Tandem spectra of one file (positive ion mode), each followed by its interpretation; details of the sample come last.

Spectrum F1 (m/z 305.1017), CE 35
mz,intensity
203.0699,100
Tentative composition C16H17O6+. RT = 4182 s.
Annotated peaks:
  203.0699: C12H11O3+

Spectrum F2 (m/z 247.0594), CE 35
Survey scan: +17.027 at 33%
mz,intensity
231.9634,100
Composition C13H11O5+; not identified further. This scan alone may not settle the call. Much of the strong signal is not assigned to this ion. RT = 4279 s

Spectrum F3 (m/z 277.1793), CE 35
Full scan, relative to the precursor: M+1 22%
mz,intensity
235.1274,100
Tentative composition C17H25O3+. This scan alone may not settle the call. Much of the strong signal is not assigned to this ion. RT = 4439 s

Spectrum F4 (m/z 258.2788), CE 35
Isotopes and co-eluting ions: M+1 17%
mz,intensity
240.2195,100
Tentative composition C16H36NO+. Much of the strong signal is not assigned to this ion. RT = 4036 s

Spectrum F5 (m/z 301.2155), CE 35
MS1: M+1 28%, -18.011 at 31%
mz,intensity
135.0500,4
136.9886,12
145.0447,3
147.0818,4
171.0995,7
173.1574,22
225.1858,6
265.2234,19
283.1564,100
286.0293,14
Tentative composition C20H29O2+. This scan alone may not settle the call. Much of the strong signal is not assigned to this ion. RT = 3997 s

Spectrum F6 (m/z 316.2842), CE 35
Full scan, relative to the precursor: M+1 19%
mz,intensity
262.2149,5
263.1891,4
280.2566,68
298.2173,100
Tentative composition C18H38NO3+. Much of the strong signal is not assigned to this ion. RT = 3851 s

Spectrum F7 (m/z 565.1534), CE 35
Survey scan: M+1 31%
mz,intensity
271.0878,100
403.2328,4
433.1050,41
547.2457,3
Tentative composition C26H29O14+. This scan alone may not settle the call. Much of the strong signal is not assigned to this ion. RT = 3941 s

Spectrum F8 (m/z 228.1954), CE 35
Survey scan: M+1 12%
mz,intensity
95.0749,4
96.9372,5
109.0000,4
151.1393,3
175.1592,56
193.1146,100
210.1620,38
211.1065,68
Tentative composition C13H26NO2+. Much of the strong signal is not assigned to this ion. RT = 4251 s

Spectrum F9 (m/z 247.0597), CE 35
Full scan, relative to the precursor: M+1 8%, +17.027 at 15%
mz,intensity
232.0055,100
Composition C13H11O5+; not identified further. This scan alone may not settle the call. Much of the strong signal is not assigned to this ion. RT = 4282 s

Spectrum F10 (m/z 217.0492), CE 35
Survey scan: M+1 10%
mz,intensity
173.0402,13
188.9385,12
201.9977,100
Tentative composition C12H9O4+. This scan alone may not settle the call. Much of the strong signal is not assigned to this ion. RT = 4295 s

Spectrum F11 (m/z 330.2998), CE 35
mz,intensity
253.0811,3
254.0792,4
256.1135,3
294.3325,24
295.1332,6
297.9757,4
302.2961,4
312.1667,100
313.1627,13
Tentative composition C19H40NO3+. Much of the strong signal is not assigned to this ion. RT = 4252 s

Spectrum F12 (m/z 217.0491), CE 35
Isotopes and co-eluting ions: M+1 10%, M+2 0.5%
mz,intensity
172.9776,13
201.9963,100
Composition C12H9O4+; not identified further. This scan alone may not settle the call. Much of the strong signal is not assigned to this ion. RT = 4317 s

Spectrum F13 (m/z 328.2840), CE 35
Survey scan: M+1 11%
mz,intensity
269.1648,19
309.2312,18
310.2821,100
Tentative composition C19H38NO3+. This scan alone may not settle the call. Much of the strong signal is not assigned to this ion. RT = 4102 s

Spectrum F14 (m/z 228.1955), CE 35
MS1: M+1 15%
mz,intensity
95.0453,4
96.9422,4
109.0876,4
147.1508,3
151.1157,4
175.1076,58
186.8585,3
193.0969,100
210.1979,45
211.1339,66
Tentative composition C13H26NO2+. This scan alone may not settle the call. Much of the strong signal is not assigned to this ion. RT = 4205 s

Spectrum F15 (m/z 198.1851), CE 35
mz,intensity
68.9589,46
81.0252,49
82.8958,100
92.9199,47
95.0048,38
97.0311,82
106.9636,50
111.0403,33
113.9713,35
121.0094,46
Tentative composition C12H24NO+. Much of the strong signal is not assigned to this ion. RT = 4017 s

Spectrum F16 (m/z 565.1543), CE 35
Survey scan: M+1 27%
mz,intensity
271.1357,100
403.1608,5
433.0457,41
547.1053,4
Formula candidates: C20H30N4O13P+ 0.11. RT = 3873 s

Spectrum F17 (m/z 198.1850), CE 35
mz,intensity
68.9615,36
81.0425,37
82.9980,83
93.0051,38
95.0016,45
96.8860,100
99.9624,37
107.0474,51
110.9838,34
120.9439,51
Tentative composition C12H24NO+. Much of the strong signal is not assigned to this ion. The spectrum may be mixed. RT = 4348 s

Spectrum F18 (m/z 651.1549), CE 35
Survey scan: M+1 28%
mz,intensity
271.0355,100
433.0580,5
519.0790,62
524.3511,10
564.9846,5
Formula candidates: C23H32N4O16P+ 0.14. RT = 4425 s

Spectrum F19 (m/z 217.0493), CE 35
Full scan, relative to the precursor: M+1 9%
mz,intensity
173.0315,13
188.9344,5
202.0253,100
Formula candidates: C12H9O4+ 0.90. If right, neutral C12H8O4, [M+H]+. RT = 4372 s

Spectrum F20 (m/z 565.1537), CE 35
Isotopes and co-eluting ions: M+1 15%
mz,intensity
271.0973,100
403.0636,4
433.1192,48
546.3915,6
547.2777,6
Formula candidates: C19H34O17P+ 0.21. RT = 4222 s

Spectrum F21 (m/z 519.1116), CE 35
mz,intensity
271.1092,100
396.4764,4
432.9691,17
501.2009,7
Formula candidates: C17H28O16P+ 0.25. The spectrum may be mixed. RT = 4195 s

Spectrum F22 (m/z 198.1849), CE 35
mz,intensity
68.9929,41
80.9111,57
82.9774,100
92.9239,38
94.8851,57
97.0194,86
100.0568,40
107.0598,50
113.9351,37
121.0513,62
Unassigned. The spectrum may be mixed. RT = 3985 s

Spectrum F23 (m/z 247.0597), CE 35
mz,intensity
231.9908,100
Composition C13H11O5+; not identified further. This scan alone may not settle the call. Much of the strong signal is not assigned to this ion. RT = 4280 s

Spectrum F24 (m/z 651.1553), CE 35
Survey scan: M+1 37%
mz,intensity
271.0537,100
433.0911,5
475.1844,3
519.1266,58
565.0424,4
Tentative composition C29H31O17+. RT = 4384 s.
Structure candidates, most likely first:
  Malonylapiin, O=C(O)CC(=O)OCC1OC(Oc2cc(O)c3c(=O)cc(-c4ccc(O)cc4)oc3c2)C(OC2OCC(O)(CO)C2O)C(O)C1O as [M+H]+ (0.12)
  O=C(O)CC(=O)OCC1OC(Oc2cc3c(O)cc(O)cc3[o+]c2-c2ccc(O)cc2)C(OC2OCC(O)C(O)C2O)C(O)C1O as [M]+ (0.04)
  Apigenin 7-O-(6''-malonyl-apiosyl-glucoside), O=C(O)CC(=O)OCC1OC(OCC2OC(Oc3cc(O)c4c(=O)cc(-c5ccc(O)cc5)oc4c3)C(O)C(O)C2O)C(O)C1O as [M+H]+ (0.03)
  something else (0.81)
Annotated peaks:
  519.1266: C28H23O10+

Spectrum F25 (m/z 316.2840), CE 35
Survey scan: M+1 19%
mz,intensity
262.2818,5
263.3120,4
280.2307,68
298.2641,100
Composition C18H38NO3+; not identified further. This scan alone may not settle the call. Much of the strong signal is not assigned to this ion. RT = 3810 s

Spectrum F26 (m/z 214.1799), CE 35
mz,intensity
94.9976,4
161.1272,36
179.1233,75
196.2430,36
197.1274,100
Tentative composition C12H24NO2+. This scan alone may not settle the call. Much of the strong signal is not assigned to this ion. RT = 3898 s

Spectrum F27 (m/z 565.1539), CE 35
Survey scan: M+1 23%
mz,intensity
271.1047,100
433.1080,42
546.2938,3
Formula candidates: C20H30N4O13P+ 0.09. RT = 4063 s

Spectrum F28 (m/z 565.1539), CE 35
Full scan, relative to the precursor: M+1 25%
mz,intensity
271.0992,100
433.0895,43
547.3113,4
Tentative composition C26H29O14+. This scan alone may not settle the call. RT = 4143 s

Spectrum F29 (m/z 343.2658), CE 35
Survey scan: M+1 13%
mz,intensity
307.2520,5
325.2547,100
Tentative composition C20H39O2S+. RT = 4169 s.
Annotated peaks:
  325.2547: C20H37OS+ loss of H2O

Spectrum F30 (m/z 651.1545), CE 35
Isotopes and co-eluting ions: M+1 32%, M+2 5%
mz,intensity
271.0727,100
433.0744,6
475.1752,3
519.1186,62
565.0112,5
Formula candidates: C23H32N4O16P+ 0.14. RT = 4232 s

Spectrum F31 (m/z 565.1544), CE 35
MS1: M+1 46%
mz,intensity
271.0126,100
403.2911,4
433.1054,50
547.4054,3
Tentative composition C26H29O14+. This scan alone may not settle the call. RT = 4038 s

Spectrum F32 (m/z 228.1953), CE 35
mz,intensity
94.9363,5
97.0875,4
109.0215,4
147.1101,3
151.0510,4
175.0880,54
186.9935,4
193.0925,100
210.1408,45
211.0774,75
Tentative composition C13H26NO2+. This scan alone may not settle the call. Much of the strong signal is not assigned to this ion. RT = 4277 s

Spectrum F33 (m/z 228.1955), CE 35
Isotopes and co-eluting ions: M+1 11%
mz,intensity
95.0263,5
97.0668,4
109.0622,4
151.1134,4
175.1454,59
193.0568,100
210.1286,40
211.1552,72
Tentative composition C13H26NO2+. This scan alone may not settle the call. Much of the strong signal is not assigned to this ion. RT = 4228 s

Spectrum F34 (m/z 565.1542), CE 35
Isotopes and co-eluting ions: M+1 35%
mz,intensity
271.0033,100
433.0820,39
Tentative composition C26H29O14+. This scan alone may not settle the call. RT = 3973 s.
Structure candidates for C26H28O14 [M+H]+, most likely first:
  Apiin, O=c1cc(-c2ccc(O)cc2)oc2cc(OC3OC(CO)C(O)C(O)C3OC3OCC(O)(CO)C3O)cc(O)c12 (0.32)
  something else (0.68)

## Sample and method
Listed for the study as a whole: Petroselinum crispum, blank sample
Acquired on: LTQ-FT (Thermo Fisher Scientific)
Sample metadata: organism: Petroselinum crispum; tissue: shoot; treatment: greenhouse grown; cultivar: Paramount
Title: LC-MS analysis of parsley
Repository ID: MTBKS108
